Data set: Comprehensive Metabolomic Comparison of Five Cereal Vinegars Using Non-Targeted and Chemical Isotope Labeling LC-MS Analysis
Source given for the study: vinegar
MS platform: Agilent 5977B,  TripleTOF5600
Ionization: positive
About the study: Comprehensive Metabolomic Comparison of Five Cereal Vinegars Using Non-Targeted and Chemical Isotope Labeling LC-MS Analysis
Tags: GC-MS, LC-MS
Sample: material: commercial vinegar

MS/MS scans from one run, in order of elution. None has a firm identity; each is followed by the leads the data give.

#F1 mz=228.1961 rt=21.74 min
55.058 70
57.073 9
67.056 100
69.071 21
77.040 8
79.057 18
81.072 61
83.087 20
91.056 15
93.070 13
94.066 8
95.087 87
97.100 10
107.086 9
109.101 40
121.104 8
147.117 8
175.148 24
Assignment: Best ion formula, uncertain: C13H26NO2+. Another ion of the same compound would help confirm this. Much of the strong signal is not assigned to this ion.

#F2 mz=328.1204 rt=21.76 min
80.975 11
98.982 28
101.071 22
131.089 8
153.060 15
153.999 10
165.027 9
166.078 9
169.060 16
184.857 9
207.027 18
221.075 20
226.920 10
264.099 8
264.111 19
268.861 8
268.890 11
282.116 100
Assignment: Best ion formula, uncertain: C15H22NO5S+.

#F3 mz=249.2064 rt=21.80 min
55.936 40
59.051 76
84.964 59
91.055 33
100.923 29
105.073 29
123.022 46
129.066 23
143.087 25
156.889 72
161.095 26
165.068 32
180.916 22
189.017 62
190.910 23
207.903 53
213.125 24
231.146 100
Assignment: Formula: undetermined. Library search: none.

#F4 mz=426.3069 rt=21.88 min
59.052 26
81.035 2
101.061 100 C5H9O2+
117.088 3
159.092 3
217.147 7
266.152 20
312.105 13
409.287 15
Assignment: C20H44NO8+; most likely C20H40O8 as [M+NH4]+. No structure assigned. This scan alone may not settle the call.
Ranked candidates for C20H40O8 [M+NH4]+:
CC(=O)OCC(C)OCC(C)OCC(C)OCC(C)OCC(C)OCC(C)O (in silico) (0.08)
CC(=O)OC(C)COC(C)COC(C)COC(C)COC(C)COC(C)CO (in silico) (0.03)
none of these (0.89)

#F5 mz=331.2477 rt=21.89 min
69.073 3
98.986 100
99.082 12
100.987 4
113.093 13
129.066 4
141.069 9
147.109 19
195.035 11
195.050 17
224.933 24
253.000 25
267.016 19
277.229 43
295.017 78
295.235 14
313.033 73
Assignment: Best ion formula, uncertain: C18H35O5+. This scan alone may not settle the call. Much of the strong signal is not assigned to this ion.

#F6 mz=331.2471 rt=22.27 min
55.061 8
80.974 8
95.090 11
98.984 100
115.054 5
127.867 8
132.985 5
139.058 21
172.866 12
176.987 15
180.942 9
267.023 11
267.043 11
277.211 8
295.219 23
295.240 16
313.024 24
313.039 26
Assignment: Best ion formula, uncertain: C18H35O5+. Another ion of the same compound would help confirm this. Much of the strong signal is not assigned to this ion.

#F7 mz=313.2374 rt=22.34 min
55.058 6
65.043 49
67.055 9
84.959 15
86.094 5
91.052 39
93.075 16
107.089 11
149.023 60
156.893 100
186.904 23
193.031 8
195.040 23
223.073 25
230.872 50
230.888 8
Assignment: The ion is C18H33O4+. This scan alone may not settle the call. Much of the strong signal is not assigned to this ion.

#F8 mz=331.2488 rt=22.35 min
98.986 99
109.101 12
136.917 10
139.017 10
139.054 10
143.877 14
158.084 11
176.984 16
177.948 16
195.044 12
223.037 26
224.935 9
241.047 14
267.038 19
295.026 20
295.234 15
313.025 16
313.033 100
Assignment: Fragments with one fitting formula: 109.101 C8H13+. Formula: undetermined. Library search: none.

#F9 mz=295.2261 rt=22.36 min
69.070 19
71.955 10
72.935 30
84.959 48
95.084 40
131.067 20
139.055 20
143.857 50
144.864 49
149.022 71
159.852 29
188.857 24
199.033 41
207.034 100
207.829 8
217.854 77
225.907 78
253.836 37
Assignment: The ion is C18H31O3+. This scan alone may not settle the call. Much of the strong signal is not assigned to this ion.

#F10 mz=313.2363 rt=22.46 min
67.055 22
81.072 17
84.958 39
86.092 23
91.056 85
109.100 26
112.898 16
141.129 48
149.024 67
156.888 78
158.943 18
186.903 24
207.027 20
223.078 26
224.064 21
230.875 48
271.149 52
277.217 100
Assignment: Best ion formula, uncertain: C18H33O4+. Much of the strong signal is not assigned to this ion.

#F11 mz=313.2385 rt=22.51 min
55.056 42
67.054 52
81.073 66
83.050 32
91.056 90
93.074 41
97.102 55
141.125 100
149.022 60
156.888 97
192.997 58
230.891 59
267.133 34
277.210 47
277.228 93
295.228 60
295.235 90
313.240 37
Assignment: The ion is C18H33O4+. This scan alone may not settle the call. Much of the strong signal is not assigned to this ion.

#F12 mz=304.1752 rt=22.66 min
69.034 21 C4H5O+
69.075 2
72.938 3
113.059 100 C6H9O2+
128.874 15
143.860 2
144.863 6
151.112 7 C10H15O+
172.861 27
262.866 13
Assignment: Best ion formula, uncertain: C14H26NO6+. Class: Carboxylic acids and derivatives.

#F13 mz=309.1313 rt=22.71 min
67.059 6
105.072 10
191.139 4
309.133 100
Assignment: Best ion formula, uncertain: C14H22NaO6+. Another ion of the same compound would help confirm this.

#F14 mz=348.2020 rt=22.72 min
69.035 4
98.985 3
113.061 100 C6H9O2+
127.886 17
218.875 14
Assignment: [M+NH4]+ of C16H26O7, probably Tetraethylene glycol dimethacrylate, C=C(C)C(=O)OCCOCCOCCOCCOC(=O)C(=C)C. Class: Carboxylic acids and derivatives.
Ranked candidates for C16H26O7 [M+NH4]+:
Tetraethylene glycol dimethacrylate, C=C(C)C(=O)OCCOCCOCCOCCOC(=O)C(=C)C (0.71)
none of these (0.29)

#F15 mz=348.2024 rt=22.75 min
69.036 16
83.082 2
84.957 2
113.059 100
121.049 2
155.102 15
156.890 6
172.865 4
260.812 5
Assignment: Best ion formula, uncertain: C16H30NO7+. This scan alone may not settle the call.

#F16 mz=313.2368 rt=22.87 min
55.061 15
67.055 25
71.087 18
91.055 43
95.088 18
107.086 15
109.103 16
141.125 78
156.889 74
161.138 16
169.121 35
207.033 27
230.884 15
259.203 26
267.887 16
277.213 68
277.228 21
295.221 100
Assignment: Best ion formula, uncertain: C18H33O4+. Much of the strong signal is not assigned to this ion.

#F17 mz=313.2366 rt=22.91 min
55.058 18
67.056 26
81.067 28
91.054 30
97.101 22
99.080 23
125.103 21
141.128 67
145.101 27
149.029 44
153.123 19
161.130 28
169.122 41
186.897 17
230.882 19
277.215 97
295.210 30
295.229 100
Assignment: C18H33O4+; most likely C18H32O4 as [M+H]+. No structure assigned.

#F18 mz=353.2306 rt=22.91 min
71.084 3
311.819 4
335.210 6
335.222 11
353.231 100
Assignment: Best ion formula, uncertain: C20H33O5+.

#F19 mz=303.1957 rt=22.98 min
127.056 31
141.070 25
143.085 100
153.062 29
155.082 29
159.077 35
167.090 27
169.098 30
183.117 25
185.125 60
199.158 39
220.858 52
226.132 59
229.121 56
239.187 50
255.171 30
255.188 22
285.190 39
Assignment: Best ion formula, uncertain: C19H27O3+. Much of the strong signal is not assigned to this ion.

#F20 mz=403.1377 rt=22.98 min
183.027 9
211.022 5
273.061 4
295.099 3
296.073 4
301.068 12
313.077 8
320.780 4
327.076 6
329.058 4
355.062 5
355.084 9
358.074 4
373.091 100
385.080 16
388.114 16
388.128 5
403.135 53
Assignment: Formula: undetermined. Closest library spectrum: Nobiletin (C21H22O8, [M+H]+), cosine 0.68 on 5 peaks; too weak to name it.

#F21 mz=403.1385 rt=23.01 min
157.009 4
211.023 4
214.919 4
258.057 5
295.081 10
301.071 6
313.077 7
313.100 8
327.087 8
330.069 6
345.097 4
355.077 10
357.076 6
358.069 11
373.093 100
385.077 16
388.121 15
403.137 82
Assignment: Formula: undetermined. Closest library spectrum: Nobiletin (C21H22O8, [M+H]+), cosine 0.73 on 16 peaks; too weak to name it.

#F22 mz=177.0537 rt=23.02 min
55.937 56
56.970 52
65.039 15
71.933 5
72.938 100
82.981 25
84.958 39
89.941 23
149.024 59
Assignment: Best ion formula, uncertain: C10H9O3+. Much of the strong signal is not assigned to this ion.

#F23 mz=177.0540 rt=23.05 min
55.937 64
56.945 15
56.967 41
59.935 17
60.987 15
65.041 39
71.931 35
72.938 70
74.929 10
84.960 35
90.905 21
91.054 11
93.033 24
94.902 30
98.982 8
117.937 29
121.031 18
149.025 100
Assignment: Best ion formula, uncertain: C10H9O3+. Much of the strong signal is not assigned to this ion.

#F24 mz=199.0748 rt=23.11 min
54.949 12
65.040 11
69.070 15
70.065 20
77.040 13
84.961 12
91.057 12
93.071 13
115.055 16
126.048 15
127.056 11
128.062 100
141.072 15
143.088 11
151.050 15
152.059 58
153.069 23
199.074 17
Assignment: Precursor loses CH2O2 to 153.069. Fragments with one fitting formula: 115.055 C9H7+, 70.065 C4H8N+, 69.070 C5H9+. Formula: undetermined. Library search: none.

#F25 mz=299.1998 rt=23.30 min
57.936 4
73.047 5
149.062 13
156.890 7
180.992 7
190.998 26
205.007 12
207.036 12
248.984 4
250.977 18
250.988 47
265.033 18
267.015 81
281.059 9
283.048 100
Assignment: Best ion formula, uncertain: C20H27O2+. Another ion of the same compound would help confirm this. Much of the strong signal is not assigned to this ion.
